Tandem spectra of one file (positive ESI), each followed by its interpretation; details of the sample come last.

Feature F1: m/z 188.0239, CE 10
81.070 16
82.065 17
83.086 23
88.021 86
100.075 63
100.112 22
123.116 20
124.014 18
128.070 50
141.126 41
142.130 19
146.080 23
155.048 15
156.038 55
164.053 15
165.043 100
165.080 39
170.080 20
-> Formula: undetermined. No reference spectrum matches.

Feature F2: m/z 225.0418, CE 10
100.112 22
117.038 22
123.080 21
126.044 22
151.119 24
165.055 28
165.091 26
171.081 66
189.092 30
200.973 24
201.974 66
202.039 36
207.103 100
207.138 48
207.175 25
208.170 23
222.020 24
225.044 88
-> Formula: undetermined. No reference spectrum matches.

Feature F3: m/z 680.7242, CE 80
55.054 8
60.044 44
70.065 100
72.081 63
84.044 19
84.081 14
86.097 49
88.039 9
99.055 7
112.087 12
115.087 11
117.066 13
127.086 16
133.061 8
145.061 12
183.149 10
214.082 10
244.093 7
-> Low-mass fragments fit 145.061 C5H9N2O3+, 127.086 C6H11N2O+, 117.066 C4H9N2O2+, 115.087 C5H11N2O+, 112.087 C5H10N3+, 99.055 C4H7N2O+, 88.039 C3H6NO2+, 86.097 C5H12N+, 84.081 C5H10N+, 84.044 C4H6NO+, 72.081 C4H10N+, 70.065 C4H8N+, 60.044 C2H6NO+, 55.054 C4H7+. Formula: undetermined. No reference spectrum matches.

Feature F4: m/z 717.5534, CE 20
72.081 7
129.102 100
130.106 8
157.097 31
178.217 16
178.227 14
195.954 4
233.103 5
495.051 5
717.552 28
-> Low-mass fragments fit 157.097 C7H13N2O2+, 129.102 C6H13N2O+, 72.081 C4H10N+. Formula: undetermined. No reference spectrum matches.

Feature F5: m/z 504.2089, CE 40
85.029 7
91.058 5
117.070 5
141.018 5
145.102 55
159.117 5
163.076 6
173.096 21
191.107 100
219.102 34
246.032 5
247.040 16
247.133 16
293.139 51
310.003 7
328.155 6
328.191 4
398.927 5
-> Ion C22H34NO12+, likely [M+NH4]+ of C22H30O12; structure open. This scan alone may not settle the call.
Peak assignments: 85.029 C4H5O2+; 117.070 C9H9+; 141.018 C6H5O4+; 145.102 C11H13+; 159.117 C12H15+; 163.076 C10H11O2+; 173.096 C12H13O+; 191.107 C12H15O2+; 219.102 C13H15O3+; 247.133 C15H19O3+; 293.139 C16H21O5+; 328.155 C19H22NO4+; 328.191 C20H26NO3+

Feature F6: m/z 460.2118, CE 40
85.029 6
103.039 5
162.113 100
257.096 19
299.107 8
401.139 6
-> Low-mass fragments fit 162.113 C7H16NO3+, 85.029 C4H5O2+. Candidate ion formulas, none certain: C20H34N3O7S+ (score 0.46, explains 81%). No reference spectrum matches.

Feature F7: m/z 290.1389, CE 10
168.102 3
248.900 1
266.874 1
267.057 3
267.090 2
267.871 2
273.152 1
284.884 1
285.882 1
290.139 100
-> Ion formula C16H20NO4+; adduct and structure open.

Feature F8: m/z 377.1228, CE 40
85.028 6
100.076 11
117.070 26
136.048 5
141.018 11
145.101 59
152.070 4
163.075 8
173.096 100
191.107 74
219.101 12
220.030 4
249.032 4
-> Best ion formula, uncertain: C19H21O8+.
Peak assignments: 85.028 C4H5O2+; 117.070 C9H9+; 141.018 C6H5O4+; 145.101 C11H13+; 163.075 C10H11O2+; 173.096 C12H13O+; 191.107 C12H15O2+; 219.101 C13H15O3+

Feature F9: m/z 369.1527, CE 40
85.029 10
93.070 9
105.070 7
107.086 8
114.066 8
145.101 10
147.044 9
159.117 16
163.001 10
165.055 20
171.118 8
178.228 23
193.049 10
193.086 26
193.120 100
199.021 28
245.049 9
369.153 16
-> Best ion formula, uncertain: C16H26NaO8+.
Peak assignments: 85.029 C4H5O2+; 93.070 C7H9+; 105.070 C8H9+; 107.086 C8H11+; 145.101 C11H13+; 147.044 C9H7O2+; 159.117 C12H15+; 163.001 C6H4NaO4+; 165.055 C9H9O3+; 171.118 C13H15+; 193.049 C10H9O4+; 193.086 C11H13O3+; 193.120 C10H18NaO2+; 199.021 C6H8NaO6+; 369.153 precursor

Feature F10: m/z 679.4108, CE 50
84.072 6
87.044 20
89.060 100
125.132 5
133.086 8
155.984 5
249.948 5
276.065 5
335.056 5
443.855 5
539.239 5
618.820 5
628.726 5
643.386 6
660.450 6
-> Likely HO-PEG15-OH, OCCOCCOCCOCCOCCOCCOCCOCCOCCOCCOCCOCCOCCOCCOCCO (C30H62O16, [M+H]+).
Peak assignments: 87.044 C4H7O2+; 89.060 C4H9O2+ from *CCOCCO; 133.086 C6H13O3+ from *CCOCCOCCO

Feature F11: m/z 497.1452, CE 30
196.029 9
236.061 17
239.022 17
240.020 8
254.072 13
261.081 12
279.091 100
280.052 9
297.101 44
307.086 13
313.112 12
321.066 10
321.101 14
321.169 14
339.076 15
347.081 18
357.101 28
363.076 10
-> Formula: undetermined. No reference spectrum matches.

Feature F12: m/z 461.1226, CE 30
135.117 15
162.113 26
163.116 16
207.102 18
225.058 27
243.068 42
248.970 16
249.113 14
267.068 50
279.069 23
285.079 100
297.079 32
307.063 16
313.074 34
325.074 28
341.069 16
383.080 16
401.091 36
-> Best ion formula, uncertain: C21H26KO9+. Another ion of the same compound would help confirm this. Much of the strong signal is not assigned to this ion.

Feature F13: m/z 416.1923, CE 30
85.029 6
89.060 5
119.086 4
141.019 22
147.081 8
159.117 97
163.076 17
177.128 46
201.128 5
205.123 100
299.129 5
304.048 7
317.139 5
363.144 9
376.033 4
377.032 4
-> Ion C19H30NO9+, likely [M+NH4]+ of C19H26O9; structure open. This scan alone may not settle the call.
Peak assignments: 85.029 C4H5O2+; 89.060 C4H9O2+; 119.086 C9H11+; 141.019 C6H5O4+; 147.081 C10H11O+; 159.117 C12H15+; 163.076 C10H11O2+; 177.128 C12H17O+; 201.128 C14H17O+; 205.123 C13H17O2+; 299.129 C18H19O4+; 317.139 C18H21O5+ (CH9NO4 lost); 363.144 C19H23O7+ (2 H2O + NH3 lost)

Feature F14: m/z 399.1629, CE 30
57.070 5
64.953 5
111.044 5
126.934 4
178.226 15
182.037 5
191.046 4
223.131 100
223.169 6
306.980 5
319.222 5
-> Ion C17H28NaO9+, likely [M+Na]+ of C17H28O9; structure open. This scan alone may not settle the call.
Peak assignments: 57.070 C4H9+; 111.044 C6H7O2+; 223.131 C11H20NaO3+; 223.169 C14H23O2+

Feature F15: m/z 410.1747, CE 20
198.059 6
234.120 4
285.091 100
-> Candidate ion formulas, none certain: C19H28N3O5S+ (score 0.57, explains 82%). The first would be C19H27N3O5S as [M+H]+. Assuming C19H28N3O5S+: fragments: 285.091 C12H17N2O4S+, 198.059 C9H12NO2S+. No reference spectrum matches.

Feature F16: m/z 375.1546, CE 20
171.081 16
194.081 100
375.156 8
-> Best ion formula, uncertain: C19H23N2O6+.
Peak assignments: 171.081 C12H11O+; 194.081 C10H12NO3+; 375.156 precursor

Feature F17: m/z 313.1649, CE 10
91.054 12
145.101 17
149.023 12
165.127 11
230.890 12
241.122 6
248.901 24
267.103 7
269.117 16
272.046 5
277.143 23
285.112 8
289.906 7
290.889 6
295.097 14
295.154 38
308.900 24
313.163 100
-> Mass differences fit H2O to 295.154, 2 H2O to 277.143. Low-mass fragments fit 165.127 C11H17O+, 145.101 C11H13+, 91.054 C7H7+. Formula: undetermined. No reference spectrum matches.

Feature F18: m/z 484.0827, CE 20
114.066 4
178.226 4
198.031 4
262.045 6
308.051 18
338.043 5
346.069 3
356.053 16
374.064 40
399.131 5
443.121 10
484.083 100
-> Mass differences fit C6H8O6 to 308.051. Low-mass fragments fit 114.066 C4H8N3O+. Formula: undetermined. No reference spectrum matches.

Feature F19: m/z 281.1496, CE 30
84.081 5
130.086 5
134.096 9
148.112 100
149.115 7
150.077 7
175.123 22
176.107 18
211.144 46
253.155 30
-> Ion C14H21N2O4+, likely [M+H]+ of C14H20N2O4; structure open.
Peak assignments: 84.081 C5H10N+; 130.086 C6H12NO2+; 134.096 C9H12N+; 148.112 C10H14N+; 150.077 C5H12NO4+; 175.123 C11H15N2+; 176.107 C11H14NO+; 211.144 C11H19N2O2+ (C3H2O2 lost); 253.155 C13H21N2O3+ (CO lost)
Structure candidates for C14H20N2O4 [M+H]+, most likely first: CC(=O)NC(CCCCn1c(C)ccc1C=O)C(=O)O (in silico) (17%); none of these (83%)

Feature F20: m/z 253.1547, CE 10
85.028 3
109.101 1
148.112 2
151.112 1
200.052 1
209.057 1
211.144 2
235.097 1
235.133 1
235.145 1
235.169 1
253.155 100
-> Mass differences fit H2O to 235.145, C2H2O to 211.144. Candidate ion formulas, none certain: C13H21N2O3+ (score 0.90, explains 60%). The first would be C13H20N2O3 as [M+H]+. Assuming C13H21N2O3+: fragment formulas: 235.145 C13H19N2O2+, 211.144 C11H19N2O2+, 151.112 C10H15O+, 148.112 C10H14N+, 109.101 C8H13+, 85.028 C4H5O2+. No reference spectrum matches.

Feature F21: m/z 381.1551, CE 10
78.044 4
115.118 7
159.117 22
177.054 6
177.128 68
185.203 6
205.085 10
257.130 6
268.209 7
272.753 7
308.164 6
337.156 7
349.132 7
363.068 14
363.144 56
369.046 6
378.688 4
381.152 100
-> Mass differences fit H2O to 363.144. Low-mass fragments fit 159.117 C12H15+. Formula: undetermined. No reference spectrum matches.

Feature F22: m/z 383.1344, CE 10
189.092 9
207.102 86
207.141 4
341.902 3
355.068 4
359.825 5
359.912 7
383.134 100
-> Mass differences fit C6H8O6 to 207.102. Candidate ion formulas, none certain: C18H23O9+ (score 0.39, explains 37%). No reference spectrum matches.

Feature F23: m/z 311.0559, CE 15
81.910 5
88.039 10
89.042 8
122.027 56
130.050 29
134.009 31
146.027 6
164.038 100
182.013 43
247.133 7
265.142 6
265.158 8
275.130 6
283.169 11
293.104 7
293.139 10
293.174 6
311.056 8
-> Tentatively CSCCCNC(=S)SCC(NC(C)=O)C(=O)O (C10H18N2O3S3, [M+H]+). Class: Carboxylic acids and derivatives.
Peak assignments: 88.039 C3H6NO2+; 89.042 C4H9S+; 122.027 C3H8NO2S+; 130.050 C5H8NO3+; 134.009 C4H8NS2+; 146.027 C5H8NO2S+; 164.038 C5H10NO3S+; 182.013 C5H12NS3+; 311.056 precursor
Structure candidates for C10H18N2O3S3 [M+H]+, most likely first: CSCCCNC(=S)SCC(NC(C)=O)C(=O)O (59%); none of these (41%)

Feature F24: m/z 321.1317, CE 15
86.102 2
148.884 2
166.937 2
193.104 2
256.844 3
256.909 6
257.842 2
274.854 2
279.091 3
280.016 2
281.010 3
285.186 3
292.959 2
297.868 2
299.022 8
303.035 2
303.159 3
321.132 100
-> Best ion formula, uncertain: C12H26KO7+. Another ion of the same compound would help confirm this.

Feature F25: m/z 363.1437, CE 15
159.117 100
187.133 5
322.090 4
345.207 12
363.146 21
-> Ion formula C19H23O7+; adduct and structure open. This scan alone may not settle the call.
Peak assignments: 159.117 C12H15+; 363.146 precursor

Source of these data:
Study organism: Homo sapiens
Study: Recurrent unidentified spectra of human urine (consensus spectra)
